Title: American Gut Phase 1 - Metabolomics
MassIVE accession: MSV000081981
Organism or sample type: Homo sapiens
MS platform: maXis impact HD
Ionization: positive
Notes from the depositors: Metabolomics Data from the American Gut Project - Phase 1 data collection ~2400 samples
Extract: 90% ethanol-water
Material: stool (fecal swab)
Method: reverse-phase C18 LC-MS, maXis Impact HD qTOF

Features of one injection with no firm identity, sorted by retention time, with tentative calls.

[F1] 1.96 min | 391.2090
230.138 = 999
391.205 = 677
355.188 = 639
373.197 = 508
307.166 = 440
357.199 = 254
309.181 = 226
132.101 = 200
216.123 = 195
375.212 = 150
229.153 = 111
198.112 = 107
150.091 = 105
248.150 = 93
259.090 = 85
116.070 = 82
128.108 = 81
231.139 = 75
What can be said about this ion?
C17H31N2O8+; most likely C17H30N2O8 as [M+H]+. No structure assigned. Likely class: Carboxylic acids and derivatives.
Assigned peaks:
  116.070: C5H10NO2+
  132.101: C6H14NO2+
  150.091: C9H12NO+
  198.112: C10H16NO3+
  216.123: C10H18NO4+
  229.153: C11H21N2O3+
  230.138: C11H20NO4+
  259.090: C10H15N2O6+
  309.181: C16H25N2O4+ (CH6O4 lost)
  373.197: C17H29N2O7+ (H2O lost)
  391.205: C17H31N2O8+ precursor

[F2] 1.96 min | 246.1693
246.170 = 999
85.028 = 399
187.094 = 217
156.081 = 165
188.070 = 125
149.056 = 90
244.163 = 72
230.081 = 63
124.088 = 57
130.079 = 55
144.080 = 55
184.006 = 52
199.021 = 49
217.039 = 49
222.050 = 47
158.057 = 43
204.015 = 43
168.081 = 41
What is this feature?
Ion formula probably C12H24NO4+.

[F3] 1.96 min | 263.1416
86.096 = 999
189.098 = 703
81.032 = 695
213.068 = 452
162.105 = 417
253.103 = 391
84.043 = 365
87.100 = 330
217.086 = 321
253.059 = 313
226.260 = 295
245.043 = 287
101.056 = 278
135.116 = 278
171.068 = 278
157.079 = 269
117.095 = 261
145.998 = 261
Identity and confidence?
Small ions: 135.116 C10H15+, 86.096 C5H12N+. Possible markers: 86.096 (leucine or isoleucine immonium).

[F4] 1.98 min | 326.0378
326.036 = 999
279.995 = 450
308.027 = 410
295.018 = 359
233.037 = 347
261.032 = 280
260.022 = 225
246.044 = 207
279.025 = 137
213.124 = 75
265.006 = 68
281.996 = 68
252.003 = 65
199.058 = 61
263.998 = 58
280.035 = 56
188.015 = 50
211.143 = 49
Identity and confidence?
Ion formula probably C11H12N5O3S2+.
Assigned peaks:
  246.044: C10H8N5OS+ (CH4O2S lost)
  260.022: C10H6N5O2S+ (CH6OS lost)
  263.998: C9H6N5OS2+ (C2H6O2 lost)
  265.006: C9H7N5OS2+•
  295.018: C10H9N5O2S2+•
  308.027: C11H10N5O2S2+ (H2O lost)
  326.036: C11H12N5O3S2+ precursor

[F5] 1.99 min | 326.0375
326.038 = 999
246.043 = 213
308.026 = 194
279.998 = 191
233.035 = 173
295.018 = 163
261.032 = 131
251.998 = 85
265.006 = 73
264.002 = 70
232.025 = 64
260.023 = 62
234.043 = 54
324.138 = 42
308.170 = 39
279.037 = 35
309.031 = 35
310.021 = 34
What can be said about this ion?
Likely Urothion, CSc1c(C(O)CO)sc2nc3nc(N)[nH]c(=O)c3nc12 (C11H11N5O3S2, [M+H]+).
Chance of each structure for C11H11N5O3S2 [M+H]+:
  Urothion, CSc1c(C(O)CO)sc2nc3nc(N)[nH]c(=O)c3nc12 (0.73)
  not listed (0.27)
Assigned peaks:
  234.043: C9H8N5OS+ (C2H4O2S lost)
  246.043: C10H8N5OS+ (CH4O2S lost)
  251.998: C8H6N5OS2+ (C3H6O2 lost)
  260.023: C10H6N5O2S+ (CH6OS lost)
  265.006: C9H7N5OS2+•
  295.018: C10H9N5O2S2+•
  308.026: C11H10N5O2S2+ (H2O lost)
  326.038: C11H12N5O3S2+ precursor

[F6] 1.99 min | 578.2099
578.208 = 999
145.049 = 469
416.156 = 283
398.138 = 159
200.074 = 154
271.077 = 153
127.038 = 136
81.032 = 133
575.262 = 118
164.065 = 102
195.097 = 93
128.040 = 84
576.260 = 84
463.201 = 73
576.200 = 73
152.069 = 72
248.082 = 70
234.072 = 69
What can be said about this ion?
Neutral losses: C6H10O5 to 416.156.

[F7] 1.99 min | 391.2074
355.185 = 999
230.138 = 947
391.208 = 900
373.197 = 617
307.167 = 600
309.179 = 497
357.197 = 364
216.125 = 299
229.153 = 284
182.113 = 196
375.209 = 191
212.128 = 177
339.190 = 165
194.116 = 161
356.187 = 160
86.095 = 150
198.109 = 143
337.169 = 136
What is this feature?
C17H31N2O8+; most likely C17H30N2O8 as [M+H]+. No structure assigned. Likely class: Carboxylic acids and derivatives.
Assigned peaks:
  86.095: C5H12N+
  194.116: C11H16NO2+
  212.128: C11H18NO3+
  229.153: C11H21N2O3+
  230.138: C11H20NO4+
  309.179: C16H25N2O4+ (CH6O4 lost)
  355.185: C17H27N2O6+ (2 H2O lost)
  391.208: C17H31N2O8+ precursor

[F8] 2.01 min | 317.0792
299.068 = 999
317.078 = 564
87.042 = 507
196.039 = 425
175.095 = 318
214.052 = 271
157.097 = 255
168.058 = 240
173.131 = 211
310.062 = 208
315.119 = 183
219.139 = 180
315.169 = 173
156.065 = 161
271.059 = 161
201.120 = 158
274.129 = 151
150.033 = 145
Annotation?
Neutral losses: H2O to 299.068.

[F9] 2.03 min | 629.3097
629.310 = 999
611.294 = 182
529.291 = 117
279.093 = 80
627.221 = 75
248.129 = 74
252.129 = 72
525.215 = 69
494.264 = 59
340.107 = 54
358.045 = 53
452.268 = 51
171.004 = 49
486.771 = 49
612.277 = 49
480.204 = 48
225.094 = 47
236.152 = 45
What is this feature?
Neutral losses: NH3 to 612.277, H2O to 611.294.

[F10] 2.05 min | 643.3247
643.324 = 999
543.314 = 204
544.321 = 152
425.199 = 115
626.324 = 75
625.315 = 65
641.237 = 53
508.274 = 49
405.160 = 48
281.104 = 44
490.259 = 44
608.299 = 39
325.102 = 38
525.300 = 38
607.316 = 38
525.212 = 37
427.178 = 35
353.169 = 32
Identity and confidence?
Ranked ion formulas (unconfirmed): C37H44FN4O5+ (score 0.69, explains 91%); C31H51N2O10S+ (score 0.26, explains 85%). Top candidate: [M+H]+ of C37H43FN4O5. Under C37H44FN4O5+: peaks explained: 625.315 C37H42FN4O4+, 544.321 C35H43FNO3+, 543.314 C34H43N2O4+, 425.199 C28H26FN2O+, 353.169 C26H22F+, 325.102 C23H14FO+.

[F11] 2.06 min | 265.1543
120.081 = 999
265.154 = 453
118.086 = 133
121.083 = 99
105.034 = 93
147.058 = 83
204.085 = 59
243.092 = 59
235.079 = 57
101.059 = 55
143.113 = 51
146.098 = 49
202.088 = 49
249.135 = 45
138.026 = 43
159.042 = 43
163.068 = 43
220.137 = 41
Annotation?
C14H21N2O3+; most likely C14H20N2O3 as [M+H]+. No structure assigned.

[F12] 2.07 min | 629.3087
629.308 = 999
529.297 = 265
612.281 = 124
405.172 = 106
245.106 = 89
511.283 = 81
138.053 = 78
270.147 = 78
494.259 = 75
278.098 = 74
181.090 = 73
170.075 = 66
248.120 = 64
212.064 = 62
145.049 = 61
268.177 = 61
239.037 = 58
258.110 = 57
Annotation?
Ranked ion formulas (unconfirmed): C30H49N2O10S+ (score 0.29, explains 96%). Neutral losses: NH3 to 612.281.

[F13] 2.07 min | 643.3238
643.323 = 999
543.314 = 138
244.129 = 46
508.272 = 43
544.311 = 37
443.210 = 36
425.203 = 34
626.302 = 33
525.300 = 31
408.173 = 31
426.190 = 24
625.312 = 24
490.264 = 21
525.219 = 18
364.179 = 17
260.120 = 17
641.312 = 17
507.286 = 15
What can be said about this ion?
Neutral losses: H2O to 625.312.

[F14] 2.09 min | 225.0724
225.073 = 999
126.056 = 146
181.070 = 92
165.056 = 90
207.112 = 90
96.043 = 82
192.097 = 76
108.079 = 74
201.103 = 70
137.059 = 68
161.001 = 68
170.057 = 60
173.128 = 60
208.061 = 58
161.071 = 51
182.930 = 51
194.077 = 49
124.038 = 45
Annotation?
Ion formula probably C9H14NaO5+. This ion alone may not settle the call.

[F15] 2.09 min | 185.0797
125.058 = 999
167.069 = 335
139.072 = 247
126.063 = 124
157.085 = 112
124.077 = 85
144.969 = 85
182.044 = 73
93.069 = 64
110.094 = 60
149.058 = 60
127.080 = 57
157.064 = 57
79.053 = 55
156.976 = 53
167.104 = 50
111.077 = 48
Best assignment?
C9H13O4+; most likely C9H12O4 as [M+H]+. No structure assigned.
Assigned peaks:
  79.053: C6H7+
  93.069: C7H9+ (C2H4O4 lost)
  125.058: C7H9O2+ (C2H4O2 lost)
  149.058: C9H9O2+ (2 H2O lost)
  157.085: C8H13O3+ (CO lost)
  167.069: C9H11O3+ (H2O lost)

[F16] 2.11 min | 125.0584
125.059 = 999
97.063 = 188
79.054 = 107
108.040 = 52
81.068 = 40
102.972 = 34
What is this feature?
Neutral losses: CO to 97.063, CO2 to 81.068. Small ions: 79.054 C6H7+.

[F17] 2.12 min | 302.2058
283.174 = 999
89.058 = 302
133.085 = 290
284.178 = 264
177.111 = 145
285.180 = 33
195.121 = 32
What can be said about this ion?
Likely magnesium adduct ion: MgC16H31O2Na+.

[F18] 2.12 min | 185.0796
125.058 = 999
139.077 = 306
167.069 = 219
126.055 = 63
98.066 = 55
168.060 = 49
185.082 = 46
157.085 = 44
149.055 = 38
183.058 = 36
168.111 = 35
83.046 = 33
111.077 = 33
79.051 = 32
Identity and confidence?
C9H13O4+; most likely C9H12O4 as [M+H]+. No structure assigned.
Assigned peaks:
  125.058: C7H9O2+ (C2H4O2 lost)
  157.085: C8H13O3+ (CO lost)
  167.069: C9H11O3+ (H2O lost)

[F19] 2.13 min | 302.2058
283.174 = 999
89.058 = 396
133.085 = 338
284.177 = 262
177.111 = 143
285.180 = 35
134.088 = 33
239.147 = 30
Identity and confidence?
Likely magnesium adduct ion: MgC16H31O2Na+.

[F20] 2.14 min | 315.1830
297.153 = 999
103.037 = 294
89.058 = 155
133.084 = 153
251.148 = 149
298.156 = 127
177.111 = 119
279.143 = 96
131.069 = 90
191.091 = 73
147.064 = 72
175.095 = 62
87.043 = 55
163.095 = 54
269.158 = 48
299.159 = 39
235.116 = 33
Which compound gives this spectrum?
Likely magnesium adduct ion: MgC15H31O3S+.

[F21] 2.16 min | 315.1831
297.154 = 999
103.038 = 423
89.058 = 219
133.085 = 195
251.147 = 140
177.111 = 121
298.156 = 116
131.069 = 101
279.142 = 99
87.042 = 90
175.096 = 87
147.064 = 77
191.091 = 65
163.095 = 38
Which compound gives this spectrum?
Likely magnesium adduct ion: MgC15H31O3S+.

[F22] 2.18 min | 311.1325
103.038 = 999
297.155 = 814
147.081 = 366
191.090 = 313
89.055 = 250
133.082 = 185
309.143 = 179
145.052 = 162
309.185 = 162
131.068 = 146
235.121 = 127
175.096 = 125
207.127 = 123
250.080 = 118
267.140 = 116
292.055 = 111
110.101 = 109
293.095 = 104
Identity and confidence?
Ion formula probably C12H23O9+. Much of the strong signal is not assigned to this ion.

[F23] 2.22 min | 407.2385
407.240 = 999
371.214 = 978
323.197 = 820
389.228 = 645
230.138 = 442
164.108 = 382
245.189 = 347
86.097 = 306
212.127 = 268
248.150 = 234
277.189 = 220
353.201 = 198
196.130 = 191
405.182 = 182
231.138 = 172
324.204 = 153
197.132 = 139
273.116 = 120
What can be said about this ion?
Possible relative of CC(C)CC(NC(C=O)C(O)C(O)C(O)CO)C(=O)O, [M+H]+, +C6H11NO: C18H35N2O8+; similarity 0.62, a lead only. Ranked ion formulas (unconfirmed): C18H35N2O8+ (score 0.63, explains 68%). Top candidate: [M+H]+ of C18H34N2O8. Under C18H35N2O8+: peaks explained: 389.228 C18H33N2O7+, 371.214 C18H31N2O6+, 323.197 C17H27N2O4+, 277.189 C16H25N2O2+, 245.189 C17H25O+, 231.138 C15H19O2+, 230.138 C11H20NO4+, 212.127 C11H18NO3+, 197.132 C15H17+, 86.097 C5H12N+. Neutral losses: H2O to 389.228, 2 H2O to 371.214.

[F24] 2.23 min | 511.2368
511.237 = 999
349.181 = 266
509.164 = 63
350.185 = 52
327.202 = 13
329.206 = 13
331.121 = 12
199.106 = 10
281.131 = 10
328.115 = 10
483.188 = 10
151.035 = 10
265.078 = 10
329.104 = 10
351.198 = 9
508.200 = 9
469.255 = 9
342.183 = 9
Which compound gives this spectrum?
C20H40NaO13+; most likely C20H40O13 as [M+Na]+. No structure assigned. This ion alone may not settle the call.
Assigned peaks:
  331.121: C11H23O11+
  349.181: C14H30NaO8+
  511.237: C20H40NaO13+ precursor

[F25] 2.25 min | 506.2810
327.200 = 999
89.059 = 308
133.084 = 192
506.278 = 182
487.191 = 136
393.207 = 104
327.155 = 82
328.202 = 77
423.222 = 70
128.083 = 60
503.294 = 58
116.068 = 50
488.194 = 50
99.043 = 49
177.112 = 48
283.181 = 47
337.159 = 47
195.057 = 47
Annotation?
C20H44NO13+; most likely C20H40O13 as [M+NH4]+. No structure assigned. Likely class: Organooxygen compounds. This scan alone may not settle the call.
Chance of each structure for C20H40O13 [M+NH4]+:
  OCCOCCOCCOCCOCCOCCOCCOC1OC(CO)C(O)C(O)C1O (in silico) (0.16)
  not listed (0.84)
Assigned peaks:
  89.059: C4H9O2+
  99.043: C5H7O2+
  133.084: C6H13O3+
  177.112: C8H17O4+
  327.200: C14H31O8+
  393.207: C18H33O9+
  423.222: C19H35O10+ (CH9NO3 lost)
  506.278: C20H44NO13+ precursor
